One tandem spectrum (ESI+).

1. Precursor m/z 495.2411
up to 8%: m/z 438.2365 217.0816 226.0547 84.0827 173.0209
8 to 33%: m/z 437.2381 [C20H37O10+ loss of H3NaO2]
over 33%: m/z 495.2398 [C20H40NaO12+ precursor]
Call: Best ion formula, uncertain: C20H40NaO12+. It comes off at 3.1 min.

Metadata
Source: Homo sapiens
MS platform: maXis
Material: plasma
Data set: S aureus infection biomarkers
Accession: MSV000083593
